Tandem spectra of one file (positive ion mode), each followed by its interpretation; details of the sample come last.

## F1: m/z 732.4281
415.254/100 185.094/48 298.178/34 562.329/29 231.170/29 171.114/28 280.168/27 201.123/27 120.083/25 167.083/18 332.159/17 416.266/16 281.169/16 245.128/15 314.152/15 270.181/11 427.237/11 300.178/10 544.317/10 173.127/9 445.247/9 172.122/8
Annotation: C36H58N7O9+; most likely C36H57N7O9 as [M+H]+. No structure assigned. Elutes at 3.8 min.
Peak formulas, by exact mass: 544.317 = C33H42N3O4+; 415.254 = C19H35N4O6+; 298.178 = C15H20N7+; 270.181 = C13H24N3O3+; 245.128 = C14H17N2O2+; 231.170 = C11H23N2O3+; 201.123 = C9H17N2O3+; 185.094 = C11H11N3+•; 171.114 = C8H15N2O2+

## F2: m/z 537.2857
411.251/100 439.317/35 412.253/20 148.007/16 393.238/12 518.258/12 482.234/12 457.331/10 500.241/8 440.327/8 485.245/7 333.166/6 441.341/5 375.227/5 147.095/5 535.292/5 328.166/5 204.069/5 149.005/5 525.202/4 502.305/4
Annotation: C27H46NaO7S+; most likely C27H46O7S as [M+Na]+. No structure assigned. Class: Steroids and steroid derivatives. This ion alone may not settle the call. Elutes at 4.1 min.
Peak formulas, by exact mass: 457.331 = C27H46NaO4+; 439.317 = C27H44NaO3+; 333.166 = C17H26NaO5+

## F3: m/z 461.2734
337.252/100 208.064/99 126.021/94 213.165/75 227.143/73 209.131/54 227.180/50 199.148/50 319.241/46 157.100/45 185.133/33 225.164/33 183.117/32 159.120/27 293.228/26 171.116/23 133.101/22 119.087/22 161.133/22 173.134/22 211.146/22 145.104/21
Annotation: Low-mass fragments fit 161.133 C12H17+, 133.101 C10H13+. No confident formula. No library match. Elutes at 4.2 min.

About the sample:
Species named by the depositors: Chordata
MS platform: maXis
Method: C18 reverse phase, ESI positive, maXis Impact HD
Health: no disease reported
Material: feces (bile acid extract)
Extract: methanol (100%)
Animal group: fish
Dataset: TEST Bile Acids
MassIVE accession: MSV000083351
